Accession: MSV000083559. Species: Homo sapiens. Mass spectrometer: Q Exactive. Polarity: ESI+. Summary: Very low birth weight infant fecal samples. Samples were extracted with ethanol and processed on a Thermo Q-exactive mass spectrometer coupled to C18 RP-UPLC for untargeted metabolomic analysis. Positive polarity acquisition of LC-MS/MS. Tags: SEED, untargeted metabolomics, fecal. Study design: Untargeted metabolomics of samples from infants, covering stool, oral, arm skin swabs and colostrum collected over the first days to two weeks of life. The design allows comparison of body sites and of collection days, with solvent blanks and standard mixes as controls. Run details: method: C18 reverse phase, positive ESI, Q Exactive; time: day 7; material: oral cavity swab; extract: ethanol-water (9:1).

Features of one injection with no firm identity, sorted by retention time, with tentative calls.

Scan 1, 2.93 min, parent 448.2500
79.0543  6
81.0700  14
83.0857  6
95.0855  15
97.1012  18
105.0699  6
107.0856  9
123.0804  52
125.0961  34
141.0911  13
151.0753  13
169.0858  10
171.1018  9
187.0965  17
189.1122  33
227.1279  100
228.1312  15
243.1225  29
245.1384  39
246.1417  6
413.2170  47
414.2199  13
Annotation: Low-mass fragments fit 107.0856 C8H11+, 105.0699 C8H9+, 97.1012 C7H13+, 95.0855 C7H11+, 83.0857 C6H11+, 81.0700 C6H9+, 79.0543 C6H7+. No formula scored well. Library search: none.

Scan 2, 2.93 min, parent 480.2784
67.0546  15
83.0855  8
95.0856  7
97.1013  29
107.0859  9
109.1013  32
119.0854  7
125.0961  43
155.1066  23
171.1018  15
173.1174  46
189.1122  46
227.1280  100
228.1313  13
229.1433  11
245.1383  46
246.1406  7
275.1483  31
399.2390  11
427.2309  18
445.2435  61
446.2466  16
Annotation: Tentative composition C22H42NO10+.
Assigned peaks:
m/z 445.2435 C22H37O9+ (loss of H2O + NH3)
m/z 427.2309 C22H35O8+ (loss of 2 H2O + NH3)
m/z 399.2390 C21H35O7+ (loss of CH7NO3)
m/z 275.1483 C13H23O6+
m/z 245.1383 C12H21O5+
m/z 229.1433 C12H21O4+
m/z 227.1280 C12H19O4+
m/z 189.1122 C9H17O4+
m/z 173.1174 C9H17O3+
m/z 171.1018 C9H15O3+
m/z 155.1066 C9H15O2+
m/z 125.0961 C8H13O+
m/z 119.0854 C9H11+
m/z 109.1013 C8H13+
m/z 107.0859 C8H11+
m/z 97.1013 C7H13+
m/z 95.0856 C7H11+
m/z 83.0855 C6H11+
m/z 67.0546 C5H7+

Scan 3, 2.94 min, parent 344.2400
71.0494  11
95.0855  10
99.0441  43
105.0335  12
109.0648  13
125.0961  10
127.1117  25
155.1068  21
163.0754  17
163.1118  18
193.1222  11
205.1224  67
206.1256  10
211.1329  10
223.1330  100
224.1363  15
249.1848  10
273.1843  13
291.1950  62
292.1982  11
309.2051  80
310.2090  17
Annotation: Low-mass fragments fit 95.0855 C7H11+, 71.0494 C4H7O+. No formula scored well. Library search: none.

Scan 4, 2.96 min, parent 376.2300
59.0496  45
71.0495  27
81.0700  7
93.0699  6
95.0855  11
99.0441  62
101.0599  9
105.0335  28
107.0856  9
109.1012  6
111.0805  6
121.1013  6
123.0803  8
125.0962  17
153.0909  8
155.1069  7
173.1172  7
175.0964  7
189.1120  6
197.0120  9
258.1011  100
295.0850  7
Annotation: Low-mass fragments fit 121.1013 C9H13+, 109.1012 C8H13+, 107.0856 C8H11+, 95.0855 C7H11+, 93.0699 C7H9+, 81.0700 C6H9+, 71.0495 C4H7O+, 59.0496 C3H7O+. No formula scored well. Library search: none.

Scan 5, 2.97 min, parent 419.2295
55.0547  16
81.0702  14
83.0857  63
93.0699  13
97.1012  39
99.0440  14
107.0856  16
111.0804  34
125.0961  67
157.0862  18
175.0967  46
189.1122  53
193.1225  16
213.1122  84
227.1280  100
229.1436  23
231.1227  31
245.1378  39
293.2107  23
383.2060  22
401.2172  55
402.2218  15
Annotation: Tentative composition C20H35O9+.
Assigned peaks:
m/z 401.2172 C20H33O8+ (loss of H2O)
m/z 383.2060 C20H31O7+ (loss of 2 H2O)
m/z 293.2107 C18H29O3+ (loss of C2H6O6)
m/z 245.1378 C12H21O5+ (loss of C8H14O4)
m/z 231.1227 C11H19O5+ (loss of C9H16O4)
m/z 229.1436 C12H21O4+ (loss of C8H14O5)
m/z 227.1280 C12H19O4+ (loss of C8H16O5)
m/z 213.1122 C11H17O4+
m/z 193.1225 C12H17O2+
m/z 189.1122 C9H17O4+
m/z 175.0967 C8H15O4+
m/z 157.0862 C8H13O3+
m/z 125.0961 C8H13O+
m/z 111.0804 C7H11O+
m/z 107.0856 C8H11+
m/z 99.0440 C5H7O2+
m/z 97.1012 C7H13+
m/z 93.0699 C7H9+
m/z 83.0857 C6H11+
m/z 81.0702 C6H9+
m/z 55.0547 C4H7+

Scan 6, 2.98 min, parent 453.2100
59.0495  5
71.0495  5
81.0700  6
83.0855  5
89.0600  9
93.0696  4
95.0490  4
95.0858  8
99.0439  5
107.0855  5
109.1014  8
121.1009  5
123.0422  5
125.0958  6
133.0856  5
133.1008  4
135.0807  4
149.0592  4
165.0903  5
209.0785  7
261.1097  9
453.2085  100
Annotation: C21H34NaO9+; most likely C21H34O9 as [M+Na]+. No structure assigned.
Assigned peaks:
m/z 453.2085 C21H34NaO9+ precursor
m/z 261.1097 C13H18NaO4+ (loss of C8H16O5)
m/z 209.0785 C9H14NaO4+
m/z 165.0903 C10H13O2+
m/z 149.0592 C9H9O2+
m/z 135.0807 C9H11O+
m/z 133.1008 C10H13+
m/z 133.0856 C6H13O3+
m/z 125.0958 C8H13O+
m/z 123.0422 C5H8NaO2+
m/z 121.1009 C9H13+
m/z 109.1014 C8H13+
m/z 107.0855 C8H11+
m/z 99.0439 C5H7O2+
m/z 95.0858 C7H11+
m/z 95.0490 C6H7O+
m/z 93.0696 C7H9+
m/z 89.0600 C4H9O2+
m/z 83.0855 C6H11+
m/z 81.0700 C6H9+
m/z 71.0495 C4H7O+
m/z 59.0495 C3H7O+

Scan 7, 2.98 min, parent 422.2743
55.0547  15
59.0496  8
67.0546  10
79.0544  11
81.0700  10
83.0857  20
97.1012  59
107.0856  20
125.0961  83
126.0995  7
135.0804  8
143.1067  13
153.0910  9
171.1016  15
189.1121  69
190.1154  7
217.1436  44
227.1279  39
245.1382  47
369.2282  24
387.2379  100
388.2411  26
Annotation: Tentative composition C20H40NO8+.
Assigned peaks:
m/z 387.2379 C20H35O7+ (loss of H2O + NH3)
m/z 369.2282 C20H33O6+ (loss of 2 H2O + NH3)
m/z 245.1382 C12H21O5+ (loss of C8H19NO3)
m/z 227.1279 C12H19O4+ (loss of C8H21NO4)
m/z 217.1436 C11H21O4+
m/z 189.1121 C9H17O4+
m/z 171.1016 C9H15O3+
m/z 153.0910 C9H13O2+
m/z 143.1067 C8H15O2+
m/z 135.0804 C9H11O+
m/z 125.0961 C8H13O+
m/z 107.0856 C8H11+
m/z 97.1012 C7H13+
m/z 83.0857 C6H11+
m/z 81.0700 C6H9+
m/z 79.0544 C6H7+
m/z 67.0546 C5H7+
m/z 59.0496 C3H7O+
m/z 55.0547 C4H7+

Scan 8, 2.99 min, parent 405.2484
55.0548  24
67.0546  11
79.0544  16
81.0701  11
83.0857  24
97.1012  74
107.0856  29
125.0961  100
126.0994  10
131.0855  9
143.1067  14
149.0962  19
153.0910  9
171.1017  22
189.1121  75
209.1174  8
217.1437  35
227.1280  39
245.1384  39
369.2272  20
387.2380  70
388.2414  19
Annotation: Tentative composition C20H37O8+.
Assigned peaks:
m/z 387.2380 C20H35O7+ (loss of H2O)
m/z 369.2272 C20H33O6+ (loss of 2 H2O)
m/z 245.1384 C12H21O5+ (loss of C8H16O3)
m/z 227.1280 C12H19O4+ (loss of C8H18O4)
m/z 217.1437 C11H21O4+ (loss of C9H16O4)
m/z 209.1174 C12H17O3+ (loss of C8H20O5)
m/z 189.1121 C9H17O4+
m/z 171.1017 C9H15O3+
m/z 153.0910 C9H13O2+
m/z 149.0962 C10H13O+
m/z 143.1067 C8H15O2+
m/z 131.0855 C10H11+
m/z 125.0961 C8H13O+
m/z 107.0856 C8H11+
m/z 97.1012 C7H13+
m/z 83.0857 C6H11+
m/z 81.0701 C6H9+
m/z 79.0544 C6H7+
m/z 67.0546 C5H7+
m/z 55.0548 C4H7+
